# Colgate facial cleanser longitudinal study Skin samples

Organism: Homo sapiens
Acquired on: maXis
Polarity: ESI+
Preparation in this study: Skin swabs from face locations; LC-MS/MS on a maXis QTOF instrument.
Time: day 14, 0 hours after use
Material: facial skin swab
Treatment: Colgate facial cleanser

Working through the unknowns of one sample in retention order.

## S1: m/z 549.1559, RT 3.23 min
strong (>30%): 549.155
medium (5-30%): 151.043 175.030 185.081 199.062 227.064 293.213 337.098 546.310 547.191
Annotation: Ion formula probably C24H30NaO13+. A better scan would help confirm this.

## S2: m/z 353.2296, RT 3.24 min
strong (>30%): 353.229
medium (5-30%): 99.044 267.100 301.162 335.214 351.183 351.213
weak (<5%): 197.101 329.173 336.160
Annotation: Ion formula probably C20H33O5+. A better scan would help confirm this.

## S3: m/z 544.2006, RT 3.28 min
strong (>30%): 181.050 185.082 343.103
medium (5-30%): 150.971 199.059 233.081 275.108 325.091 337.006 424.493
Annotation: Likely formula C24H30O13 ([M+NH4]+, ion C24H34NO13+). (p = 0.82).
Peaks:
343.103: C15H19O9+
337.006: C10H9O13+
325.091: C15H17O8+
275.108: C19H15O2+
233.081: C13H13O4+
199.059: C9H11O5+
185.082: C9H13O4+
181.050: C9H9O4+

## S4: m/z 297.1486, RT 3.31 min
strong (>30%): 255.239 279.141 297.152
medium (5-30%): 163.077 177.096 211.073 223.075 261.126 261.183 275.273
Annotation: No confident formula. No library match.

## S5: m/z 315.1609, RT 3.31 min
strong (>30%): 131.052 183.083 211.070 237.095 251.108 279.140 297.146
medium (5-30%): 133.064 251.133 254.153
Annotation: Composition C19H23O4+; not identified further. A better scan would help confirm this. Some main peaks are unassigned, so the spectrum may be mixed.

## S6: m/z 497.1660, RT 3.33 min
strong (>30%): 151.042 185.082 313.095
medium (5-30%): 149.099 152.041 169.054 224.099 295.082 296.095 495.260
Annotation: Composition C23H29O12+; not identified further. A better scan would help confirm this. Some main peaks are unassigned, so the spectrum may be mixed.

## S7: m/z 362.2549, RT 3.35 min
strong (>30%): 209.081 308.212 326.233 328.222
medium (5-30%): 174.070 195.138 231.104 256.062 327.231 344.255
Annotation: Ion formula probably C18H36NO6+. A better scan would help confirm this. Some main peaks are unassigned, so the spectrum may be mixed.

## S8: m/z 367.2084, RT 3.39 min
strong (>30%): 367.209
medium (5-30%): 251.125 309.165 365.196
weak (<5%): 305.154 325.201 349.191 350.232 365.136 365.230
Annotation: Ion formula probably C18H32NaO6+. (p = 0.83).
Peaks:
367.209: precursor
309.165: C15H26NaO5+ loss of C3H6O
251.125: C12H20NaO4+

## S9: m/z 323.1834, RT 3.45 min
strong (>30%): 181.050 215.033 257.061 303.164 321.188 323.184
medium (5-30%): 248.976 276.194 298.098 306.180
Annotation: Ion formula probably C16H28NaO5+. Another ion of the same compound would help confirm this.

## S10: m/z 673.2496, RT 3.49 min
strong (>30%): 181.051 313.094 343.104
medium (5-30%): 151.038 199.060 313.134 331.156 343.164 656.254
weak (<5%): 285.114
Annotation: Likely formula C34H40O14 ([M+H]+, ion C34H41O14+). Likely class: Tannins. A better scan would help confirm this. (p = 0.82).
Peaks:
343.104: C15H19O9+
331.156: C19H23O5+
313.094: C14H17O8+
285.114: C17H17O4+
199.060: C9H11O5+
151.038: C8H7O3+

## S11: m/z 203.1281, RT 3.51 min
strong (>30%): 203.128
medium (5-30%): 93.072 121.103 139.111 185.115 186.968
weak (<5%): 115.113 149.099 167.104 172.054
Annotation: Composition C10H19O4+; not identified further. A better scan would help confirm this.

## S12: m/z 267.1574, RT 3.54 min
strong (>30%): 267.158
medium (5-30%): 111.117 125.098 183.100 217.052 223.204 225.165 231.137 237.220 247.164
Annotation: Composition C15H23O4+; not identified further. A better scan would help confirm this.

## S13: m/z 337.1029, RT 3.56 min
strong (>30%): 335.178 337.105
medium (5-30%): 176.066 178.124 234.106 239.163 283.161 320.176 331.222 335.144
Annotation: Ion formula probably C18H18NaO5+. Another ion of the same compound would help confirm this.

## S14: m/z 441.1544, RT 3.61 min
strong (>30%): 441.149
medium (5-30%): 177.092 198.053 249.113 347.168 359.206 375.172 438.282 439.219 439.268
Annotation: Ion formula probably C22H26NaO8+. A better scan would help confirm this.

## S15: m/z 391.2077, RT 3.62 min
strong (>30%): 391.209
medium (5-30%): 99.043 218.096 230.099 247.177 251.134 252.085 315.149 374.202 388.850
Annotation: Ion formula probably C20H32NaO6+. A better scan would help confirm this. Some main peaks are unassigned, so the spectrum may be mixed.
